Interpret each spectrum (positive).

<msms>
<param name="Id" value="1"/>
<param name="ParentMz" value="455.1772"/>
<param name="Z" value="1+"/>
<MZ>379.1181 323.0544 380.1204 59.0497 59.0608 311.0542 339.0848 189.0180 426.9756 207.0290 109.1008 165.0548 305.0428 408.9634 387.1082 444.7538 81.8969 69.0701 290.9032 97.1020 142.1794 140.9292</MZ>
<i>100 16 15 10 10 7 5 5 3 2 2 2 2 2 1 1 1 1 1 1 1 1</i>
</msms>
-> Fragments with one fitting formula: 59.0608 C2H7N2+, 59.0497 C3H7O+. Observed at 460 s.

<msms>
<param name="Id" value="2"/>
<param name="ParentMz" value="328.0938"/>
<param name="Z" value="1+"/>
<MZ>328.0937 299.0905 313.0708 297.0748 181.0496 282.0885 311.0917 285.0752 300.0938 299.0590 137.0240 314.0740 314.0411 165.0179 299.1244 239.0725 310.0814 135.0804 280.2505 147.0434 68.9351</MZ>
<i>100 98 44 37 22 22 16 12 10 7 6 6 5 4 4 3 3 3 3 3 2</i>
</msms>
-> Likely metal adduct ion. Confidence 0.58. Observed at 465 s.

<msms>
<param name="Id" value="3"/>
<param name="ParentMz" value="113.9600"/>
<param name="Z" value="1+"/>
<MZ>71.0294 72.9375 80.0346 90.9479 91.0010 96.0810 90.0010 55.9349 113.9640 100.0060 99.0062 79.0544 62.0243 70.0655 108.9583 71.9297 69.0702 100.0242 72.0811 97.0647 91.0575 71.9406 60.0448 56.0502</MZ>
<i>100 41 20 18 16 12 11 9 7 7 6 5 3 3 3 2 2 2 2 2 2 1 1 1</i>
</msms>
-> Unassigned. Observed at 461 s.

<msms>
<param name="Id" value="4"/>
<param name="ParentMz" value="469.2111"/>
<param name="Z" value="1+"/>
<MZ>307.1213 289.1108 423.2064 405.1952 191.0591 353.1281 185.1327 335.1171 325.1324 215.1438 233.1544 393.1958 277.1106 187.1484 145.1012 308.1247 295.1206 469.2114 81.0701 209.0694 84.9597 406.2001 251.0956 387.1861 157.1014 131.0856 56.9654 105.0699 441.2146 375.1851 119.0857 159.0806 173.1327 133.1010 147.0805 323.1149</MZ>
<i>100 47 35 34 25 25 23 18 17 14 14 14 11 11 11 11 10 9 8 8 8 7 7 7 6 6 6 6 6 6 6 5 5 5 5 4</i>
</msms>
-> Formula candidates: C21H33N4O6S+, score 0.22. Precursor loses CH2O2 to 423.2064, CH2O2 + H2O to 405.1952. Fragments with one fitting formula: 157.1014 C12H13+, 145.1012 C11H13+, 131.0856 C10H11+, 119.0857 C9H11+, 105.0699 C8H9+, 81.0701 C6H9+. Observed at 469 s.

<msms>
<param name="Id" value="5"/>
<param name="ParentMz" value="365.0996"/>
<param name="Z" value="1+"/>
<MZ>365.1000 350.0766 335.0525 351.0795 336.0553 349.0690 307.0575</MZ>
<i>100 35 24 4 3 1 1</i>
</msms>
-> [M+Na]+ of C19H18O6; a weak lead is 6-Demethoxytangeretin, COc1ccc(-c2cc(=O)c3c(OC)cc(OC)c(OC)c3o2)cc1 or something close to it. Likely class: Flavonoids. Confidence 0.62. Observed at 464 s.
Peak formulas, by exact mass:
335.0525 = C17H12NaO6+ (loss of C2H6)
350.0766 = C18H15NaO6+•
365.1000 = C19H18NaO6+ (precursor)
Possible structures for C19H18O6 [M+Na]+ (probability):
Scutellarein tetramethyl ether, COc1ccc(-c2cc(=O)c3c(OC)c(OC)c(OC)cc3o2)cc1 (30%)
6-Demethoxytangeretin, COc1ccc(-c2cc(=O)c3c(OC)cc(OC)c(OC)c3o2)cc1 (7%)
something else (63%)

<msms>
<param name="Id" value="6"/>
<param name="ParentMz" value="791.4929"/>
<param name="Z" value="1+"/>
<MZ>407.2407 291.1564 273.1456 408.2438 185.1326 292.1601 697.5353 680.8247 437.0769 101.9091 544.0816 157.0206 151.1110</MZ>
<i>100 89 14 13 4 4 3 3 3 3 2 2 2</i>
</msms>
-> Tentatively CCCCCC(=O)OC1C=C(CO)C(O)(CO)C2(C)C(O)CCC(C)(C)C12 (C21H36O6, [2M+Na]+). Another ion of the same compound would help confirm this. Confidence 0.60. Observed at 470 s.
Peak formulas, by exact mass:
273.1456 = C15H22NaO3+
291.1564 = C15H24NaO4+
407.2407 = C21H36NaO6+

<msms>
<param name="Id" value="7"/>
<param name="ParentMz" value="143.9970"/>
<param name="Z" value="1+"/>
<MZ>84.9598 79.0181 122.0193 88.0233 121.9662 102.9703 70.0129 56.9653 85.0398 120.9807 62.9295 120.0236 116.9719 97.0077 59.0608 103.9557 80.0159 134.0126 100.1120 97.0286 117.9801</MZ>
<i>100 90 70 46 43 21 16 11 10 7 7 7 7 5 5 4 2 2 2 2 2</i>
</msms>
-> Fragments with one fitting formula: 79.0181 C5H3O+. Observed at 472 s.

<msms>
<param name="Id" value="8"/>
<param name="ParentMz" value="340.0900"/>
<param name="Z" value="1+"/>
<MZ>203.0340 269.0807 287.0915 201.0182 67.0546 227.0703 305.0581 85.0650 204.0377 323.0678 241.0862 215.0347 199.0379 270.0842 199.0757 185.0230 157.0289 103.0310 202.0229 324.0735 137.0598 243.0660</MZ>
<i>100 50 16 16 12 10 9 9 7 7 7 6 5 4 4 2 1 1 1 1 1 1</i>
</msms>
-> Formula candidates: C15H15N3NaO5+, score 0.09. Fragments with one fitting formula: 85.0650 C5H9O+, 67.0546 C5H7+. Observed at 463 s.

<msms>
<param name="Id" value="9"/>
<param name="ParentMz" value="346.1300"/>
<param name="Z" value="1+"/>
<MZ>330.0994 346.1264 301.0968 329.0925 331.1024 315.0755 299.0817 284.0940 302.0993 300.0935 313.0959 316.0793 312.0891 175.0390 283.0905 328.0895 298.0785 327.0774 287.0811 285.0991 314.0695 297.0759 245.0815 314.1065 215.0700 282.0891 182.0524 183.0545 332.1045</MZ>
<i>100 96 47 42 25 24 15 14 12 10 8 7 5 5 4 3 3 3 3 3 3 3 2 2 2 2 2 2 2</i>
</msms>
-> Formula candidates: C18H21ClN3O2+, score 0.09. Observed at 465 s.

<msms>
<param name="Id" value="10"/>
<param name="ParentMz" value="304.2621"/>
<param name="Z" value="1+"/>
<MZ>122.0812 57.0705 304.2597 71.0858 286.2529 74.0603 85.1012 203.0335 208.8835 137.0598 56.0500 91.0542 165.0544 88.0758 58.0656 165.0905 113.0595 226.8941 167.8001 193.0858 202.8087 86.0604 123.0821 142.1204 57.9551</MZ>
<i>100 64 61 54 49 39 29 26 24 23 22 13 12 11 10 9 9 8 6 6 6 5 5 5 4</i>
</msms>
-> Ion formula probably C20H34NO+. This scan alone may not settle the call. Confidence 0.79. Observed at 463 s.
Peak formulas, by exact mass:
56.0500 = C3H6N+
57.0705 = C4H9+
58.0656 = C3H8N+
71.0858 = C5H11+
74.0603 = C3H8NO+
85.1012 = C6H13+
86.0604 = C4H8NO+
88.0758 = C4H10NO+
91.0542 = C7H7+
286.2529 = C20H32N+ (loss of H2O)

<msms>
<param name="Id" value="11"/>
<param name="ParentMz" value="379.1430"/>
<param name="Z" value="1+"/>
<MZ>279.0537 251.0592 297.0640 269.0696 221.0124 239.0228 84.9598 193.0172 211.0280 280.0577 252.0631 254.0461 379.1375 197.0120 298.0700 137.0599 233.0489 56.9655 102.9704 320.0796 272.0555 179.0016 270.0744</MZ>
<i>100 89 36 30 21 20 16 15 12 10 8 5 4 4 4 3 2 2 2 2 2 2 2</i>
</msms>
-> Likely metal adduct ion. Confidence 0.69. Observed at 463 s.

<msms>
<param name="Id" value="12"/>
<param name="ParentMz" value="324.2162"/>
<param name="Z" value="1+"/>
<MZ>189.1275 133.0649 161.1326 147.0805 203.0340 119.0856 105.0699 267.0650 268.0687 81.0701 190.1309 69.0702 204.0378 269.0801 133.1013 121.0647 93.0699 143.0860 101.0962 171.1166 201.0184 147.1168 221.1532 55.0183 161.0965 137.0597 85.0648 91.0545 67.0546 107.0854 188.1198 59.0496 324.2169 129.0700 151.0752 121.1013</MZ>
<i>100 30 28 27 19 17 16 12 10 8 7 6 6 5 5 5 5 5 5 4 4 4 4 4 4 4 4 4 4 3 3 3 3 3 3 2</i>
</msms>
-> Ion formula probably C18H30NO4+. Confidence 0.81. Observed at 464 s.
Peak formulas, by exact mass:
69.0702 = C5H9+
81.0701 = C6H9+
93.0699 = C7H9+
101.0962 = C6H13O+
105.0699 = C8H9+
119.0856 = C9H11+
121.0647 = C8H9O+
133.0649 = C9H9O+
133.1013 = C10H13+
143.0860 = C11H11+
147.0805 = C10H11O+
147.1168 = C11H15+
161.1326 = C12H17+
171.1166 = C13H15+
189.1275 = C13H17O+
324.2169 = C18H30NO4+ (precursor)

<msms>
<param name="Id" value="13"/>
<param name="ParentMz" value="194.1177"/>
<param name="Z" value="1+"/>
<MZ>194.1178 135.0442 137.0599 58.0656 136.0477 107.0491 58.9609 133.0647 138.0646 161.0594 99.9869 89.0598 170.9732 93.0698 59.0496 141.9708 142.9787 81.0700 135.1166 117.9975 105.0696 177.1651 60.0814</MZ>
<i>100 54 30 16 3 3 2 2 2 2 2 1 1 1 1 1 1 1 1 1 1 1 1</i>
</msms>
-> Tentatively (4-carboxyphenyl)methyl-trimethylazanium, C[N+](C)(C)Cc1ccc(C(=O)O)cc1 (C11H16NO2, [M]+). Confidence 0.53. Observed at 461 s.
Peak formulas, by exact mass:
58.0656 = C3H8N+
107.0491 = C7H7O+ (loss of C4H9NO)
135.0442 = C8H7O2+ (loss of C3H9N)
137.0599 = C8H9O2+ (loss of C3H7N)
194.1178 = C11H16NO2+ (precursor)
Possible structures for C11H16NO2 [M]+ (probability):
(4-carboxyphenyl)methyl-trimethylazanium, C[N+](C)(C)Cc1ccc(C(=O)O)cc1 (53%)
(3-carboxyphenyl)methyl-trimethylazanium, C[N+](C)(C)Cc1cccc(C(=O)O)c1 (6%)
something else (41%)

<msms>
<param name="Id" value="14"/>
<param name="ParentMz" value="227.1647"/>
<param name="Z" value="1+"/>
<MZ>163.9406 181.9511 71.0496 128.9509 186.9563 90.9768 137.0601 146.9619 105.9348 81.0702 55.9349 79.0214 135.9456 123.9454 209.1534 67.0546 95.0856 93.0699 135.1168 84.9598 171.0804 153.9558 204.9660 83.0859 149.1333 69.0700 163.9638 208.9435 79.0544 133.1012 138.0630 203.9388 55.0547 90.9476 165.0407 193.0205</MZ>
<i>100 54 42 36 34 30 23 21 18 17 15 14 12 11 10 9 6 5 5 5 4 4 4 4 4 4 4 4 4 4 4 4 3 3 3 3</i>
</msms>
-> Ion formula probably C13H23O3+. Much of the strong signal is not assigned to this ion. Observed at 461 s.

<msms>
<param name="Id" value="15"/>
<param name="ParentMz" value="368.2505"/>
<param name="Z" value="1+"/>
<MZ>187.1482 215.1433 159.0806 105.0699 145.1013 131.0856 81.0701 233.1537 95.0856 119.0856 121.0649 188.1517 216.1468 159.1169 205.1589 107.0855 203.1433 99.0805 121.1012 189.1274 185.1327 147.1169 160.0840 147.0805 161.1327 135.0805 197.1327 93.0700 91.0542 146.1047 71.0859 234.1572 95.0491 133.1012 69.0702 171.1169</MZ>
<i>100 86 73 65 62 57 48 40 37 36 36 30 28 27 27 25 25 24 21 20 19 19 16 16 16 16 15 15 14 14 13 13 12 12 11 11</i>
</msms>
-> Ion formula probably C21H35O5+. The selected precursor is its M+1 isotope peak. Confidence 0.67. Observed at 467 s.

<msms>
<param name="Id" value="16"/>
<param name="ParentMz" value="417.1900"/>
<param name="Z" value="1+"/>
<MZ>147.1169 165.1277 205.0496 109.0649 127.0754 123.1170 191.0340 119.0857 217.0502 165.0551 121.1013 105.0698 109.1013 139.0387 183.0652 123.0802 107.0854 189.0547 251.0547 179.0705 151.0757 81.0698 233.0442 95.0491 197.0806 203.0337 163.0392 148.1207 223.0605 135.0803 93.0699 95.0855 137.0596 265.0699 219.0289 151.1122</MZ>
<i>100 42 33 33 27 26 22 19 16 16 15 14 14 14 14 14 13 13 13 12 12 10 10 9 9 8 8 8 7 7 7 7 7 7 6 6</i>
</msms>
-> Formula candidates: C23H29O7+, score 0.73. If right, neutral C23H28O7, [M+H]+. If C23H29O7+: fragments: 265.0699 C13H13O6+, 251.0547 C12H11O6+, 233.0442 C12H9O5+, 223.0605 C11H11O5+, 219.0289 C11H7O5+, 217.0502 C12H9O4+, 205.0496 C11H9O4+, 203.0337 C11H7O4+, 197.0806 C10H13O4+, 191.0340 C10H7O4+, 189.0547 C11H9O3+, 183.0652 C9H11O4+, 179.0705 C10H11O3+, 165.1277 C11H17O+, 165.0551 C9H9O3+, 163.0392 C9H7O3+, 151.1122 C10H15O+, 151.0757 C9H11O2+, 147.1169 C11H15+, 139.0387 C7H7O3+, 137.0596 C8H9O2+, 135.0803 C9H11O+, 127.0754 C7H11O2+, 123.1170 C9H15+, 123.0802 C8H11O+, 121.1013 C9H13+, 119.0857 C9H11+, 109.1013 C8H13+, 109.0649 C7H9O+, 107.0854 C8H11+, 105.0698 C8H9+, 95.0855 C7H11+, 95.0491 C6H7O+, 93.0699 C7H9+, 81.0698 C6H9+. Observed at 466 s.

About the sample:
MS platform: Q-Exactive plus
Material: NIH standard mixture
Dose: concentration level 1
Method: MS1 resolution 17K, TOP8
Run type: standard
Title: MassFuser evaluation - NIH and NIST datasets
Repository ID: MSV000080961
